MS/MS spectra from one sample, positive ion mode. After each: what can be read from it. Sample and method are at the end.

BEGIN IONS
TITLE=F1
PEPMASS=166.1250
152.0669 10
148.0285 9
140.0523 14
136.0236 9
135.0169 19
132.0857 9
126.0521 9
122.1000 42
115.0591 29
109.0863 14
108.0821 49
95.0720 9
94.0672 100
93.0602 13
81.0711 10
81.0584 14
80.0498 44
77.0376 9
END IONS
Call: Best ion formula, uncertain: C10H16NO+. Much of the strong signal is not assigned to this ion. RT = 130 s

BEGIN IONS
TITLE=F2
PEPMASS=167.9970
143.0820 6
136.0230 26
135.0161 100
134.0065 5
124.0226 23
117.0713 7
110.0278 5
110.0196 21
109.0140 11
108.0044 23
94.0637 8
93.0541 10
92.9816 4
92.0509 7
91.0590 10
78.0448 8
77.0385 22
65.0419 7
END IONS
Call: No confident formula. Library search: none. RT = 122 s

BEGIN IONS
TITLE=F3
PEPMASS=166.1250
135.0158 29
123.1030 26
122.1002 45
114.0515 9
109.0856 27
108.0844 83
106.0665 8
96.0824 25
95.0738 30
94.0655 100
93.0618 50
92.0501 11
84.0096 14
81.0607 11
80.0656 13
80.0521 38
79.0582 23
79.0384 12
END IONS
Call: Best ion formula, uncertain: C10H16NO+. Much of the strong signal is not assigned to this ion. RT = 132 s

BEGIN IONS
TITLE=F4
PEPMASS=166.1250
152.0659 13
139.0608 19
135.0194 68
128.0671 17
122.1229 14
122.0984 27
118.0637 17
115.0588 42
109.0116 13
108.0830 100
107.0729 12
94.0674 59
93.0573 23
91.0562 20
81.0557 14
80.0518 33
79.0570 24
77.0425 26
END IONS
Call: No confident formula. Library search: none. RT = 129 s

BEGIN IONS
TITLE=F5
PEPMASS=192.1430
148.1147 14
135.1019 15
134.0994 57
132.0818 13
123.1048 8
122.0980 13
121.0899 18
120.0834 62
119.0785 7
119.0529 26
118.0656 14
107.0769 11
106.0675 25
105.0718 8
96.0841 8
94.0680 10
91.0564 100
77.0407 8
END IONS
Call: No confident formula. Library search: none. RT = 132 s

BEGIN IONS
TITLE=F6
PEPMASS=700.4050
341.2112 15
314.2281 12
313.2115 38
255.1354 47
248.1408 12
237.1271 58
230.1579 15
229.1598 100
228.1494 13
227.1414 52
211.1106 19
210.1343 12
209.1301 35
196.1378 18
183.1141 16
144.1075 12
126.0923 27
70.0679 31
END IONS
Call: By mass alone: 126.0923 C7H12NO+. No confident formula. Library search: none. RT = 135 s

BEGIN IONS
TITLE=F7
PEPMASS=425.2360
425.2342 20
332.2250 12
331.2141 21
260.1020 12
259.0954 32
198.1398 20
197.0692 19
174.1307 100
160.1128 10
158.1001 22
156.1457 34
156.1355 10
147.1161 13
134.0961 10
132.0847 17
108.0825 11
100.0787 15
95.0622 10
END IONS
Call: Best ion formula, uncertain: C26H33O5+. A better scan would help confirm this. Much of the strong signal is not assigned to this ion. RT = 137 s

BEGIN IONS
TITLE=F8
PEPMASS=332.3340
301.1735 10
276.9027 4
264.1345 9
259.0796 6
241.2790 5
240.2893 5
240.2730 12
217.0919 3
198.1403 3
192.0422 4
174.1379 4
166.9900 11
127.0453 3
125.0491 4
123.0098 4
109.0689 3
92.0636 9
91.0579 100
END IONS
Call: Best ion formula, uncertain: C23H42N+. Much of the strong signal is not assigned to this ion. RT = 128 s

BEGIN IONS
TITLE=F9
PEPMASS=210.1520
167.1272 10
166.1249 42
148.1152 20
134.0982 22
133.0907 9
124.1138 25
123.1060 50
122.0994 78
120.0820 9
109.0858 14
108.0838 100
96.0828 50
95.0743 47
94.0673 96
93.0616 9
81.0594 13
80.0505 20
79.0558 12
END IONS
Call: By mass alone: 120.0820 C8H10N+. No confident formula. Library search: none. RT = 134 s

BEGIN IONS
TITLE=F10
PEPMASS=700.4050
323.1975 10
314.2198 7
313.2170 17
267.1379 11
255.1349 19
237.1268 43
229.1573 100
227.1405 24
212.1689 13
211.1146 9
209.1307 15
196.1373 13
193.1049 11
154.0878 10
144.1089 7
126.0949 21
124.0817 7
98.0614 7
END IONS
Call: By mass alone: 154.0878 C8H12NO2+, 98.0614 C5H8NO+. No confident formula. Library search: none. RT = 136 s

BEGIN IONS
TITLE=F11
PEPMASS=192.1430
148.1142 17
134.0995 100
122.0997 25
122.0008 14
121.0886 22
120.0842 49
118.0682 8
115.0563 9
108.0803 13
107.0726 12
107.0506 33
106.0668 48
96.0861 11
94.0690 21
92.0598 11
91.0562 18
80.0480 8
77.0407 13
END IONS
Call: No confident formula. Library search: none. RT = 136 s

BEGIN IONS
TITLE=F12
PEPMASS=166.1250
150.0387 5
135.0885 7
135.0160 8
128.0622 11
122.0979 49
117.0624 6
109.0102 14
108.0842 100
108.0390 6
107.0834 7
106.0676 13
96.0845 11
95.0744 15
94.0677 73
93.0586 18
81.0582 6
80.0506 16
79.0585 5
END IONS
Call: Best ion formula, uncertain: C10H16NO+. Much of the strong signal is not assigned to this ion. RT = 135 s

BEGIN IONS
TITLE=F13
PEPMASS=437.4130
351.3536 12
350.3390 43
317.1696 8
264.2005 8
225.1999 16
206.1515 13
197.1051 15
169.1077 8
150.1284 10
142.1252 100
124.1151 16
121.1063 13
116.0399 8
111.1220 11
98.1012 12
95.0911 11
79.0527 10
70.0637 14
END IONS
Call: Best ion formula, uncertain: C27H53N2O2+. A better scan would help confirm this. Much of the strong signal is not assigned to this ion. RT = 135 s

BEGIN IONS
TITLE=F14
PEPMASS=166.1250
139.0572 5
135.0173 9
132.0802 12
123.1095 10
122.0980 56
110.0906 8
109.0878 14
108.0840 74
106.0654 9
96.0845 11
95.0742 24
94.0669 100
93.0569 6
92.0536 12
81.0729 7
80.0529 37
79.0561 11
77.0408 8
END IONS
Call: Best ion formula, uncertain: C10H16NO+. Much of the strong signal is not assigned to this ion. RT = 133 s

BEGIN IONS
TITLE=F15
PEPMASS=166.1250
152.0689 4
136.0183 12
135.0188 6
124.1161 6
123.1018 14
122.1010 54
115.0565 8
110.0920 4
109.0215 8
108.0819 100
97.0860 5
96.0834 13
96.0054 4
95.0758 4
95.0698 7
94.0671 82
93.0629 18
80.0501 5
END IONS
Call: Best ion formula, uncertain: C10H16NO+. Much of the strong signal is not assigned to this ion. RT = 133 s

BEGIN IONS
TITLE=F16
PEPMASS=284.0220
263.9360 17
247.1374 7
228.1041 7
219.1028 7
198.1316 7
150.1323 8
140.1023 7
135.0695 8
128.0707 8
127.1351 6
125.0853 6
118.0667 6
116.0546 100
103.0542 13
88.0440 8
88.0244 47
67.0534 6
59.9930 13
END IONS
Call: By mass alone: 118.0667 C8H8N+, 103.0542 C8H7+. No confident formula. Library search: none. RT = 129 s

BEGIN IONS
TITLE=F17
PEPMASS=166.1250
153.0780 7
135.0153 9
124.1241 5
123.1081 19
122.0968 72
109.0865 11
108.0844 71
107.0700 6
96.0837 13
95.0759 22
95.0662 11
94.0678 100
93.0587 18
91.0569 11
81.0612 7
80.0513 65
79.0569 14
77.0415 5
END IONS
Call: Best ion formula, uncertain: C10H16NO+. Much of the strong signal is not assigned to this ion. RT = 136 s

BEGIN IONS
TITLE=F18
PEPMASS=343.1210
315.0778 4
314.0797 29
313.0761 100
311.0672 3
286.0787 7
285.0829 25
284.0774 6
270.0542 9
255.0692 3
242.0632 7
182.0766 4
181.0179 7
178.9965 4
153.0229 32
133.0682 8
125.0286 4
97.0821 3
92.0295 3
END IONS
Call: Ion formula C19H19O6+; adduct and structure open. A better scan would help confirm this. Much of the strong signal is not assigned to this ion. RT = 125 s

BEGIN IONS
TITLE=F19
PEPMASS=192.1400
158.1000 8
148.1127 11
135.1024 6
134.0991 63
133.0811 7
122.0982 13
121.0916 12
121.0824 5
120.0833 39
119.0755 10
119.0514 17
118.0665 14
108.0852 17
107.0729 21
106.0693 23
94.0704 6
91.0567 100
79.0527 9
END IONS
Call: Ion C12H18NO+, likely [M+H]+ of C12H17NO; structure open. Much of the strong signal is not assigned to this ion. RT = 133 s

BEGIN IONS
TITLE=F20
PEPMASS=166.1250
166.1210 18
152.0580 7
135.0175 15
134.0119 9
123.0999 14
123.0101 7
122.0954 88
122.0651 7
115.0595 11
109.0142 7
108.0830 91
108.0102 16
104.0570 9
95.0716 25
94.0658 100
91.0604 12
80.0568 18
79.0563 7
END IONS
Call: Best ion formula, uncertain: C10H16NO+. RT = 131 s

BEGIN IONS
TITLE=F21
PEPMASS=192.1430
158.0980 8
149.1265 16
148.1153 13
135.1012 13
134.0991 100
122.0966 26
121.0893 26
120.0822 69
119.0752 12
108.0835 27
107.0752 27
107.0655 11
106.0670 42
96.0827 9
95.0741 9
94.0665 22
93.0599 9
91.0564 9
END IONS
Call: No confident formula. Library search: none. RT = 136 s

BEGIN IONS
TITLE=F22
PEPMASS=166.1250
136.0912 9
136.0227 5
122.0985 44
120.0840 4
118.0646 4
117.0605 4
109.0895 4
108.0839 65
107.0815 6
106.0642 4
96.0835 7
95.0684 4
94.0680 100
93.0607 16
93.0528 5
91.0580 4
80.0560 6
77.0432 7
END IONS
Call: Best ion formula, uncertain: C10H16NO+. Much of the strong signal is not assigned to this ion. RT = 134 s

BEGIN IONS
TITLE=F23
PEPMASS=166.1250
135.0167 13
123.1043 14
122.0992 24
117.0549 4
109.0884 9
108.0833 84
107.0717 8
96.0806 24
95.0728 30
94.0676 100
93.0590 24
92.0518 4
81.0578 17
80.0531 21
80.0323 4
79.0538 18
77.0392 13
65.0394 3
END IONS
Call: Best ion formula, uncertain: C10H16NO+. Much of the strong signal is not assigned to this ion. RT = 135 s

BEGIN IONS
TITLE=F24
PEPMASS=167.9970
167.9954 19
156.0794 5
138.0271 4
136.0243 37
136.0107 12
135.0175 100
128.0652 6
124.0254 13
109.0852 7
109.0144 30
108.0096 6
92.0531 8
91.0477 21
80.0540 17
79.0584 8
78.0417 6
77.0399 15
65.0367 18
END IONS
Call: Formula candidates: C3H6NO5S+ (35% of fragment height). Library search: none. RT = 122 s

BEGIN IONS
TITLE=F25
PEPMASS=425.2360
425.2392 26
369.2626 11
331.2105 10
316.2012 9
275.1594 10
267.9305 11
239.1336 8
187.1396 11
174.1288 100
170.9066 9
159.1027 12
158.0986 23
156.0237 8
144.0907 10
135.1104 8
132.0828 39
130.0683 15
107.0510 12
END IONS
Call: Best ion formula, uncertain: C26H33O5+. A better scan would help confirm this. Much of the strong signal is not assigned to this ion. RT = 136 s

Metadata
Sample origin: Bacillus velezensis and Burkholderia glumae
MS platform: Xevo G2 Q-Tof
Preparation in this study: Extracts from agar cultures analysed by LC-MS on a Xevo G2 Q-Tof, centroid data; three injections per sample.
Setting: co-culture zone, pathogen side
Treatment: co-culture with B. glumae
Title: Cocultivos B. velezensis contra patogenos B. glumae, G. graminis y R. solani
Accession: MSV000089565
